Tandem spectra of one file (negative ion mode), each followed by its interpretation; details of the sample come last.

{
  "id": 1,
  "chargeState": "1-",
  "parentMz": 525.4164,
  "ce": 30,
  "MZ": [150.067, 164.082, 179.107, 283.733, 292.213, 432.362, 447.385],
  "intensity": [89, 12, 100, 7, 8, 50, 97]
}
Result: Candidate ion formulas, none certain: C25H58N4O5P- (score 0.45, explains 86%). RT = 3.2 min

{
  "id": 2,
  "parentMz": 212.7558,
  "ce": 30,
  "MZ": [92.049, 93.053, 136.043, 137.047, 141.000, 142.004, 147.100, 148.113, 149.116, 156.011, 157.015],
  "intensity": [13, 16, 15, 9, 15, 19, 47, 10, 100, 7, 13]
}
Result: Unassigned. The spectrum may be mixed. RT = 6.4 min

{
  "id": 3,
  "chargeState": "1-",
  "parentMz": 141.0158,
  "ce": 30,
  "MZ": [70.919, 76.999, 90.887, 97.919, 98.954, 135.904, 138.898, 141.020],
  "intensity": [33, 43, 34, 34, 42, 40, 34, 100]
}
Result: Reads as inorganic or metal-containing ion. (p = 0.65). RT = 6.8 min

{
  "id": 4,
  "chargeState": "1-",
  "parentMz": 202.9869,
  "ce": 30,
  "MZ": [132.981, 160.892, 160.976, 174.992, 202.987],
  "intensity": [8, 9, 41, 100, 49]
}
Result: Neutral losses: CO to 174.992, C2H2O to 160.976. Candidate ion formulas, none certain: C5H4N2O5P- (score 0.66, explains 70%). Under C5H4N2O5P-: fragments: 174.992 C4H4N2O4P-, 160.976 C3H2N2O4P-, 132.981 C2H2N2O3P-. RT = 8.4 min

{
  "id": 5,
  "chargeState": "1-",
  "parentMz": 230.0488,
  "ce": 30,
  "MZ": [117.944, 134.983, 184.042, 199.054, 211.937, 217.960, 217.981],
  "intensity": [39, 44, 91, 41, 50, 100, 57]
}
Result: Reads as inorganic or metal-containing ion. (p = 0.65). RT = 9.2 min

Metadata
Organism: Homo sapiens
Instrument: Thermo Q Exactive HF hybrid Orbitrap
Preparation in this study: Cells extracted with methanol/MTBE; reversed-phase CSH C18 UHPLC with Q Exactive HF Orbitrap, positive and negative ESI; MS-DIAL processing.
Sample metadata: time: 6 days; mass range: lowmz; genotype: HADHA mutant; material: iPSC-derived cardiomyocytes; treatment: fatty acid supplementation; method: reversed phase C18, negative mode
Study: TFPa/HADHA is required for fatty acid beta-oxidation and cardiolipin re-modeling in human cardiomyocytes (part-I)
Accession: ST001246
